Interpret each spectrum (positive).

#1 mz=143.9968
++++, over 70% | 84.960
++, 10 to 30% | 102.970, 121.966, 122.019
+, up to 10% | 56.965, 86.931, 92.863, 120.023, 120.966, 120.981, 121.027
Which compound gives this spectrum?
Reads as inorganic or metal-containing ion. Estimated probability 0.80. Eluted at 4.2 min.

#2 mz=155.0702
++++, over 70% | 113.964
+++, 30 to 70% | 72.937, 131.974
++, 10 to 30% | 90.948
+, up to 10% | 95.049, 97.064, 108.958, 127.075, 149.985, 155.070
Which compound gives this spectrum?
The ion is C8H11O3+. Some main peaks are unassigned, so the spectrum may be mixed. Eluted at 4.2 min.

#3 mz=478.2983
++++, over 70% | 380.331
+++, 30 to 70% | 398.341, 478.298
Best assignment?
Tentative composition C27H44NO4S+. Estimated probability 0.56. Eluted at 4.2 min.
Annotated peaks: 478.298 C27H44NO4S+ (precursor) | 398.341 C27H44NO+ (loss of SO3) | 380.331 C27H42N+ (loss of H2O4S)

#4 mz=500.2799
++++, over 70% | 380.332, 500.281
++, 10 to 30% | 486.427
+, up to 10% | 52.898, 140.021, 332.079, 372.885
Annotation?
The ion is C27H43NNaO4S+. This ion alone may not settle the call. Eluted at 4.2 min.

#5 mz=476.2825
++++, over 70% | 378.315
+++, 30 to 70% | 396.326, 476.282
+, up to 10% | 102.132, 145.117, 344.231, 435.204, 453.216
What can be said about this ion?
Tentative composition C27H42NO4S+. A better scan would help confirm this. Estimated probability 0.89. Eluted at 4.3 min.
Annotated peaks: 476.282 C27H42NO4S+ (precursor) | 396.326 C27H42NO+ (loss of SO3) | 378.315 C27H40N+ (loss of H2O4S)

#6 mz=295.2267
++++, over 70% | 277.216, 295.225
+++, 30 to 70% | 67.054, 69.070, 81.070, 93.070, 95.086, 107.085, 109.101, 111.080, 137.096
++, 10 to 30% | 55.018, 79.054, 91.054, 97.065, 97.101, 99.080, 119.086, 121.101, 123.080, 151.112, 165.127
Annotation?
A weak lead: FA 18:3;O, C18H30O3, [M+H]+. Estimated probability 0.54. Eluted at 4.4 min.
Annotated peaks: 295.225 C18H31O3+ (precursor) | 277.216 C18H29O2+ (loss of H2O) | 165.127 C11H17O+ (loss of C7H14O2) | 151.112 C10H15O+ (loss of C8H16O2) | 137.096 C9H13O+ (loss of C9H18O2) | 123.080 C8H11O+ (loss of C10H20O2) | 121.101 C9H13+ (loss of C9H18O3) | 119.086 C9H11+ (loss of C9H20O3) | 111.080 C7H11O+ (loss of C11H20O2) | 109.101 C8H13+ (loss of C10H18O3) | 107.085 C8H11+ (loss of C10H20O3) | 99.080 C6H11O+ (loss of C12H20O2) | 97.101 C7H13+ (loss of C11H18O3) | 97.065 C6H9O+ (loss of C12H22O2) | 95.086 C7H11+ | 93.070 C7H9+ | 91.054 C7H7+ | 81.070 C6H9+ | 79.054 C6H7+ | 69.070 C5H9+ | 67.054 C5H7+ | 55.018 C3H3O+

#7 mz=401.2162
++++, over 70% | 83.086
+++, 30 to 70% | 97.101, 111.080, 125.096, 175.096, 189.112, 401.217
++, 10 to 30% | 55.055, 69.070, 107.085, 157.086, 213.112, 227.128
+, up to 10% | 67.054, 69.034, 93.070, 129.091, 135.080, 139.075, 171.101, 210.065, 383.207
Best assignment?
Tentative composition C20H33O8+. Estimated probability 0.70. Eluted at 4.4 min.
Annotated peaks: 401.217 C20H33O8+ (precursor) | 383.207 C20H31O7+ (loss of H2O) | 227.128 C12H19O4+ (loss of C8H14O4) | 213.112 C11H17O4+ (loss of C9H16O4) | 189.112 C9H17O4+ | 175.096 C8H15O4+ | 171.101 C9H15O3+ | 157.086 C8H13O3+ | 139.075 C8H11O2+ | 135.080 C9H11O+ | 129.091 C7H13O2+ | 125.096 C8H13O+ | 111.080 C7H11O+ | 107.085 C8H11+ | 97.101 C7H13+ | 93.070 C7H9+ | 83.086 C6H11+ | 69.070 C5H9+ | 69.034 C4H5O+ | 67.054 C5H7+ | 55.055 C4H7+

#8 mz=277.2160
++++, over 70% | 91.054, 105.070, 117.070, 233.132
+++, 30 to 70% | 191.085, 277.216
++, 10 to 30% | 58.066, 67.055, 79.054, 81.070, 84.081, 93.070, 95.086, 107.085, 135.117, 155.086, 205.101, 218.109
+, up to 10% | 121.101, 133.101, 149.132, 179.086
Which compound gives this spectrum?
Fragments with one fitting formula: 149.132 C11H17+, 135.117 C10H15+, 133.101 C10H13+, 121.101 C9H13+, 117.070 C9H9+, 107.085 C8H11+, 105.070 C8H9+, 95.086 C7H11+, 93.070 C7H9+, 91.054 C7H7+, 84.081 C5H10N+, 81.070 C6H9+, 79.054 C6H7+, 67.055 C5H7+. Eluted at 4.4 min.

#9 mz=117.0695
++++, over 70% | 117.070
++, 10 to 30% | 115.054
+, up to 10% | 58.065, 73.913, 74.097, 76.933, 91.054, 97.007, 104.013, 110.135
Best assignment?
The ion is C9H9+. Eluted at 4.4 min.

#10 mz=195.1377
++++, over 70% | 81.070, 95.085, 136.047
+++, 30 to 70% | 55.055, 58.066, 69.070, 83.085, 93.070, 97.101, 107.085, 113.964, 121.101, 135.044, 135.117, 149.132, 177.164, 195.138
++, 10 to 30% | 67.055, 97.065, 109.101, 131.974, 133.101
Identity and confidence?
The ion is C12H19O2+. Estimated probability 0.99. Eluted at 4.4 min.
Annotated peaks: 195.138 C12H19O2+ (precursor) | 149.132 C11H17+ (loss of CH2O2) | 135.117 C10H15+ (loss of C2H4O2) | 133.101 C10H13+ (loss of C2H6O2) | 121.101 C9H13+ (loss of C3H6O2) | 109.101 C8H13+ (loss of C4H6O2) | 107.085 C8H11+ (loss of C4H8O2) | 97.101 C7H13+ (loss of C5H6O2) | 97.065 C6H9O+ (loss of C6H10O) | 95.085 C7H11+ (loss of C5H8O2) | 93.070 C7H9+ (loss of C5H10O2) | 83.085 C6H11+ (loss of C6H8O2) | 81.070 C6H9+ (loss of C6H10O2) | 69.070 C5H9+ (loss of C7H10O2) | 67.055 C5H7+ (loss of C7H12O2) | 55.055 C4H7+ (loss of C8H12O2)

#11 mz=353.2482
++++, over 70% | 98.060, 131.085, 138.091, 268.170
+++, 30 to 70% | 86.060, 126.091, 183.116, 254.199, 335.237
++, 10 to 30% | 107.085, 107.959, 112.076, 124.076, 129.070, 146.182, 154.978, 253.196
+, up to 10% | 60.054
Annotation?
Tentative composition C24H33O2+. A better scan would help confirm this. Eluted at 4.5 min.

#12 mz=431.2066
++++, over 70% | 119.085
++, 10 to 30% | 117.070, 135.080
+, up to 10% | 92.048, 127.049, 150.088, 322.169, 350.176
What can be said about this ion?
Tentative composition C24H31O7+. Estimated probability 0.63. Eluted at 4.6 min.
Annotated peaks: 135.080 C9H11O+ | 119.085 C9H11+ | 117.070 C9H9+

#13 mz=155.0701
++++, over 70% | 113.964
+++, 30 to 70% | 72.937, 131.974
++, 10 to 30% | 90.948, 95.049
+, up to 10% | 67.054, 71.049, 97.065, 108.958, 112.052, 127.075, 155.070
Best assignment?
The ion is C8H11O3+. Some main peaks are unassigned, so the spectrum may be mixed. Eluted at 4.6 min.

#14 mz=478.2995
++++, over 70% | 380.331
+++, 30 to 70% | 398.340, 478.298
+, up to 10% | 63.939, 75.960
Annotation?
Tentative composition C27H44NO4S+. A better scan would help confirm this. Estimated probability 0.84. Eluted at 4.6 min.
Annotated peaks: 478.298 C27H44NO4S+ (precursor) | 380.331 C27H42N+ (loss of H2O4S)

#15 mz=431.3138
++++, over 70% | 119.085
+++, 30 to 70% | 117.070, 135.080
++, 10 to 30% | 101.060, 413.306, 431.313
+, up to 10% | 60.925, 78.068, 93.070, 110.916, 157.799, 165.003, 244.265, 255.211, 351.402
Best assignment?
Tentative composition C27H43O4+. A better scan would help confirm this. Estimated probability 0.72. Eluted at 4.6 min.
Annotated peaks: 431.313 C27H43O4+ (precursor) | 413.306 C27H41O3+ (loss of H2O) | 255.211 C19H27+ (loss of C8H16O4) | 135.080 C9H11O+ | 119.085 C9H11+ | 117.070 C9H9+ | 101.060 C5H9O2+ | 93.070 C7H9+

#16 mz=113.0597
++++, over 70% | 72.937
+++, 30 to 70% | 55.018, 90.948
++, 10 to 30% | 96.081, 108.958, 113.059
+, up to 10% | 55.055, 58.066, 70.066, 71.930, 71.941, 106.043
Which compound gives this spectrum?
The ion is C6H9O2+. A better scan would help confirm this. Some main peaks are unassigned, so the spectrum may be mixed. Eluted at 4.7 min.

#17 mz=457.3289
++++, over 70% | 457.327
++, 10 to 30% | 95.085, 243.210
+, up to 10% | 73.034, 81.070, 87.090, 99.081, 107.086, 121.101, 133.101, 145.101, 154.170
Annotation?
Tentative composition C27H46NaO4+. This ion alone may not settle the call. Estimated probability 0.79. Eluted at 4.7 min.
Annotated peaks: 457.327 C27H46NaO4+ (precursor) | 243.210 C18H27+ | 145.101 C11H13+ | 133.101 C10H13+ | 121.101 C9H13+ | 107.086 C8H11+ | 99.081 C6H11O+ | 95.085 C7H11+ | 81.070 C6H9+

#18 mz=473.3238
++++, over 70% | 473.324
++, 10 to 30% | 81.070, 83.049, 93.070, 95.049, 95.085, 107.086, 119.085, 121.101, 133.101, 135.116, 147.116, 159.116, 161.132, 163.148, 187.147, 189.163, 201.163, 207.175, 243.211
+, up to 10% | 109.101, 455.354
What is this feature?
Fragments with one fitting formula: 163.148 C12H19+, 147.116 C11H15+, 135.116 C10H15+, 133.101 C10H13+, 121.101 C9H13+, 119.085 C9H11+, 109.101 C8H13+, 107.086 C8H11+, 95.085 C7H11+, 95.049 C6H7O+, 93.070 C7H9+, 83.049 C5H7O+, 81.070 C6H9+. Eluted at 4.7 min.

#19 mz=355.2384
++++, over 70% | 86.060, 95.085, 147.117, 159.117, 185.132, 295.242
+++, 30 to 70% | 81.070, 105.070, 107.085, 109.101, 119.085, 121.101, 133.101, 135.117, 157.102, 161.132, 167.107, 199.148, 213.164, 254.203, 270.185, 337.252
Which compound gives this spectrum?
Tentative composition C22H31N2O2+. A better scan would help confirm this. Estimated probability 0.80. Eluted at 4.8 min.
Annotated peaks: 270.185 C18H24NO+ (loss of C4H7NO) | 254.203 C19H26+• | 213.164 C16H21+ (loss of C6H10N2O2) | 199.148 C15H19+ (loss of C7H12N2O2) | 185.132 C14H17+ (loss of C8H14N2O2) | 167.107 C10H15O2+ (loss of C12H16N2) | 161.132 C12H17+ (loss of C10H14N2O2) | 159.117 C12H15+ (loss of C10H16N2O2) | 157.102 C12H13+ (loss of C10H18N2O2) | 147.117 C11H15+ | 135.117 C10H15+ | 133.101 C10H13+ | 121.101 C9H13+ | 119.085 C9H11+ | 109.101 C8H13+ | 107.085 C8H11+ | 105.070 C8H9+ | 95.085 C7H11+ | 86.060 C4H8NO+ | 81.070 C6H9+

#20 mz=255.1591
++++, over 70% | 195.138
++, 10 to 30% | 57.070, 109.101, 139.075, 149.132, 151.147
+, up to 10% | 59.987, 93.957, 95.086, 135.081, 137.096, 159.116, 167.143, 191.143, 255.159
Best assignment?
C14H23O4+; most likely C14H22O4 as [M+H]+. No structure assigned. Estimated probability 0.89. Eluted at 4.8 min.
Annotated peaks: 255.159 C14H23O4+ (precursor) | 195.138 C12H19O2+ (loss of C2H4O2) | 191.143 C13H19O+ (loss of CH2O2 + H2O) | 167.143 C11H19O+ (loss of C3H4O3) | 159.116 C12H15+ (loss of C2H8O4) | 151.147 C11H19+ (loss of C3H4O4) | 149.132 C11H17+ (loss of C3H6O4) | 139.075 C8H11O2+ (loss of C6H12O2) | 137.096 C9H13O+ (loss of C5H10O3) | 135.081 C9H11O+ (loss of C5H12O3) | 109.101 C8H13+ (loss of C6H10O4) | 95.086 C7H11+ (loss of C7H12O4) | 57.070 C4H9+ (loss of C10H14O4)

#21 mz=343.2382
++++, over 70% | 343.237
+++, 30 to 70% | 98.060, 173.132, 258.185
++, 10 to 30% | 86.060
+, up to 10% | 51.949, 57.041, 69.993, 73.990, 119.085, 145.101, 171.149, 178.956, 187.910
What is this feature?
Tentative composition C21H31N2O2+. A better scan would help confirm this. Estimated probability 0.83. Eluted at 4.9 min.
Annotated peaks: 343.237 C21H31N2O2+ (precursor) | 258.185 C17H24NO+ (loss of C4H7NO) | 173.132 C13H17+ (loss of C8H14N2O2) | 171.149 C9H19N2O+ (loss of C12H12O) | 145.101 C11H13+ (loss of C10H18N2O2) | 119.085 C9H11+ | 98.060 C5H8NO+ | 86.060 C4H8NO+

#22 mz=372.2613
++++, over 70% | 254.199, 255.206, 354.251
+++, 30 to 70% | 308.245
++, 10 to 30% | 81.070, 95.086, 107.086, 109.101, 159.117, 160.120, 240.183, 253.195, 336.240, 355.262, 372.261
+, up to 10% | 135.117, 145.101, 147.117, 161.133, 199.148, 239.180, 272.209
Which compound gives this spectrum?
The ion is C24H35O3+. What was isolated is the M+1 isotope of that ion. Eluted at 4.9 min.

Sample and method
Source given for the study: environmental samples
MS platform: Q Exactive
Sample: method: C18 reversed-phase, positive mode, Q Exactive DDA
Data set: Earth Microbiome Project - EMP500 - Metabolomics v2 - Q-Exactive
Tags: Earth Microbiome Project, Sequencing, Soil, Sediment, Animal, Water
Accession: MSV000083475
